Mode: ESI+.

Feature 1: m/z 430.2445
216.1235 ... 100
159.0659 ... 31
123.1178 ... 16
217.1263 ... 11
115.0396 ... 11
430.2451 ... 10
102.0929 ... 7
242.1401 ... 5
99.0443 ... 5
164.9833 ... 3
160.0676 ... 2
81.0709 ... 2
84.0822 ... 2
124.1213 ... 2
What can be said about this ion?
[M+H]+ of C21H35NO8, probably COC(=O)CCC(=O)OCCN1C(C)(C)CC(OC(=O)CCC(=O)OC)CC1(C)C. Confidence 0.78. tR 234 s.
Structure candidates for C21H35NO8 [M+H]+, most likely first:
  COC(=O)CCC(=O)OCCN1C(C)(C)CC(OC(=O)CCC(=O)OC)CC1(C)C (78%)
  something else (22%)

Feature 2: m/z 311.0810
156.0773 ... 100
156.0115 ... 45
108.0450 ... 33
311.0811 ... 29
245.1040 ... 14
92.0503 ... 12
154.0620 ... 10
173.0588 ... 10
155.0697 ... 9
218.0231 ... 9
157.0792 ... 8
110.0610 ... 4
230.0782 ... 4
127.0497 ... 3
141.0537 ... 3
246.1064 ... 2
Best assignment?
[M+H]+ of C12H14N4O4S, probably Sulfadimethoxine, COc1cc(NS(=O)(=O)c2ccc(N)cc2)nc(OC)n1. Class: Benzene and substituted derivatives. Confidence 0.78. tR 260 s.
Structure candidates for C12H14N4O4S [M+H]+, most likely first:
  Sulfadimethoxine, COc1cc(NS(=O)(=O)c2ccc(N)cc2)nc(OC)n1 (78%)
  sulphamoprine, COc1cc(OC)nc(NS(=O)(=O)c2ccc(N)cc2)n1 (9%)
  Sulfadoxine, COc1ncnc(NS(=O)(=O)c2ccc(N)cc2)c1OC (5%)
  something else (8%)

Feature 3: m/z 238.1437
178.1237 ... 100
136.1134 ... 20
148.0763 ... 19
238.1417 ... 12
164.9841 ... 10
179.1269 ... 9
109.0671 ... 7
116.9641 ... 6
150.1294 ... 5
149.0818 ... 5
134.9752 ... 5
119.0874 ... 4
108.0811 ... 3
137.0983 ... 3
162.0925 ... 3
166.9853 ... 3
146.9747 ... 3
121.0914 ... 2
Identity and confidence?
Ion C13H20NO3+, likely [M+H]+ of C13H19NO3; structure open. This scan alone may not settle the call. Confidence 0.83. tR 324 s.

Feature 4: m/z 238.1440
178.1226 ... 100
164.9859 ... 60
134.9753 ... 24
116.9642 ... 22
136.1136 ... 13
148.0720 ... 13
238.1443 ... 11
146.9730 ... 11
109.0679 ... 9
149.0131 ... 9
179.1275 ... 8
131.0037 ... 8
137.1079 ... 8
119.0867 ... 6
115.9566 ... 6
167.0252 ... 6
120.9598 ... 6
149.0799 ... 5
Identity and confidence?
Composition C13H20NO3+; not identified further. This scan alone may not settle the call. Some main peaks are unassigned, so the spectrum may be mixed. tR 330 s.

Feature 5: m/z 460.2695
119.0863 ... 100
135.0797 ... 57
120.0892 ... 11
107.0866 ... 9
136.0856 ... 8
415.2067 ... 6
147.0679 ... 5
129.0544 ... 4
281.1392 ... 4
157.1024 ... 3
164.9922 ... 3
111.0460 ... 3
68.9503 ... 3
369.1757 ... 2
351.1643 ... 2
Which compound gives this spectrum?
Ion C26H38NO6+, likely [M+NH4]+ of C26H34O6; structure open. This scan alone may not settle the call. Confidence 0.71. tR 379 s.

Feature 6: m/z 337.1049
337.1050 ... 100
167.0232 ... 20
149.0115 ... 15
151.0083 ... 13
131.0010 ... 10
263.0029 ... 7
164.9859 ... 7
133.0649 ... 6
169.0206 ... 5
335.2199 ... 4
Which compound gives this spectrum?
Composition C18H18NaO5+; not identified further. This ion alone may not settle the call. tR 390 s.

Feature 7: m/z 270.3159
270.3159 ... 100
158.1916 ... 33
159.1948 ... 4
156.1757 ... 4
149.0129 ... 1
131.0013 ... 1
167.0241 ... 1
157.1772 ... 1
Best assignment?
[M]+ of C18H40N, probably Dimethyldioctylammonium, CCCCCCCC[N+](C)(C)CCCCCCCC. Confidence 0.83. tR 401 s.
Structure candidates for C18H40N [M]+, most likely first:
  Dimethyldioctylammonium, CCCCCCCC[N+](C)(C)CCCCCCCC (83%)
  something else (17%)

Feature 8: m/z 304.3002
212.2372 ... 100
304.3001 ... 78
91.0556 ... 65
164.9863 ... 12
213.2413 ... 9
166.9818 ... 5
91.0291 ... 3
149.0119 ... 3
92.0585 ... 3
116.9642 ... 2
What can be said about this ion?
[M]+ of C21H38N; probably Benzododecinium, CCCCCCCCCCCC[N+](C)(C)Cc1ccccc1 or a near isomer. This scan alone may not settle the call. Confidence 0.90. tR 412 s.
Structure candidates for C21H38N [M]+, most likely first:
  Benzododecinium, CCCCCCCCCCCC[N+](C)(C)Cc1ccccc1 (90%)
  something else (10%)

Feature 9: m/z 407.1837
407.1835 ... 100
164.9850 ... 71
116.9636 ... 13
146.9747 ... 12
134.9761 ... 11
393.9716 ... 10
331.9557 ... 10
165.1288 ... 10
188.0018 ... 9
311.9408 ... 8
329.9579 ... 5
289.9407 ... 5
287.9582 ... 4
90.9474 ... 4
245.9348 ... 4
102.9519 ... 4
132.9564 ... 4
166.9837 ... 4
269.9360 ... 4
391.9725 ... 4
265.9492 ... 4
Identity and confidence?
Best ion formula, uncertain: C23H28NaO5+. This ion alone may not settle the call. Some main peaks are unassigned, so the spectrum may be mixed. tR 422 s.

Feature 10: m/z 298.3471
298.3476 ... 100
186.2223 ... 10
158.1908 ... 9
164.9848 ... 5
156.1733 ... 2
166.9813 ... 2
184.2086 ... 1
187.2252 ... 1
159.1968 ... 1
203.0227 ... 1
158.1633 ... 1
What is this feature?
Composition C20H44N+; not identified further. This scan alone may not settle the call. Confidence 0.98. tR 437 s.

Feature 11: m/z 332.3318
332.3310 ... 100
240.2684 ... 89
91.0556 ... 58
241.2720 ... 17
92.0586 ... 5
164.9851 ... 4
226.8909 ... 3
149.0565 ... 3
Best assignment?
[M]+ of C23H42N; a weak lead is dodecyl-[(4-ethylphenyl)methyl]-dimethylazanium, CCCCCCCCCCCC[N+](C)(C)Cc1ccc(CC)cc1 or something close to it. This scan alone may not settle the call. Confidence 0.65. tR 453 s.
Structure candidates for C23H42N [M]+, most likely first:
  dodecyl-[(4-ethylphenyl)methyl]-dimethylazanium, CCCCCCCCCCCC[N+](C)(C)Cc1ccc(CC)cc1 (65%)
  something else (35%)

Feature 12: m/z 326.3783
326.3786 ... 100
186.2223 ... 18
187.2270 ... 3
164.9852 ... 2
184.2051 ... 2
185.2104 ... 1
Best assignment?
Composition C22H48N+; not identified further. This scan alone may not settle the call. Confidence 0.98. tR 475 s.

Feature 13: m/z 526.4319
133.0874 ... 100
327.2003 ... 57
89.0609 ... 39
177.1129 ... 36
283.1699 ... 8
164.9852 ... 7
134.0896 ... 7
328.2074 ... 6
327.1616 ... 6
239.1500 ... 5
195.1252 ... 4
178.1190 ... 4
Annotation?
Composition C27H60NO8+; not identified further. This scan alone may not settle the call. tR 486 s.

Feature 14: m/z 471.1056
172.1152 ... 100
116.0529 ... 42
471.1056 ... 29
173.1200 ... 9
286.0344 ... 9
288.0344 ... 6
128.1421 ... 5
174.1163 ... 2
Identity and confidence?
Probably not a sample metabolite as such: aluminium adduct ion, AlC17H25O12Na+. Confidence 0.61. tR 563 s.

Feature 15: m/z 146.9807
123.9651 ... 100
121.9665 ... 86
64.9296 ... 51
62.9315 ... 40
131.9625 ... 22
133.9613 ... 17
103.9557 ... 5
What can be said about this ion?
Likely inorganic or metal-containing ion. Confidence 0.80. tR 615 s.

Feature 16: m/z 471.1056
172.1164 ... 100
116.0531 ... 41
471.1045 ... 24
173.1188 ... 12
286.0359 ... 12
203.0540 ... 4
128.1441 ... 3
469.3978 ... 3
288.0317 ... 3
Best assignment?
Probably not a sample metabolite as such: aluminium adduct ion, AlC17H25O12Na+. Confidence 0.61. tR 627 s.

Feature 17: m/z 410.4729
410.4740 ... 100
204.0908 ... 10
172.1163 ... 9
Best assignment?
Best ion formula, uncertain: C28H60N+. tR 633 s.

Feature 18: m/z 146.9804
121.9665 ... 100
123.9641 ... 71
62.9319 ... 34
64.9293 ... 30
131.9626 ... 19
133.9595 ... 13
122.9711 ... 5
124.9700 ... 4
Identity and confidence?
Likely inorganic or metal-containing ion. Confidence 0.80. tR 646 s.

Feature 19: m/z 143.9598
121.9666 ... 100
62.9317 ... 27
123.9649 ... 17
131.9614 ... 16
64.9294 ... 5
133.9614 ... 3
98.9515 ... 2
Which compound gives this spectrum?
Likely inorganic or metal-containing ion. Confidence 0.80. tR 654 s.

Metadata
Source given for the study: food metagenome
Mass spectrometer: maXis
Method: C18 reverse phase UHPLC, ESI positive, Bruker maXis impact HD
Setting: liquid
Extract: ethanol-water (9:1)
Food category: beverage_nonalcoholic
Material: beverage
Title: GFOP - Food - Beverage - Data set 1
Keywords: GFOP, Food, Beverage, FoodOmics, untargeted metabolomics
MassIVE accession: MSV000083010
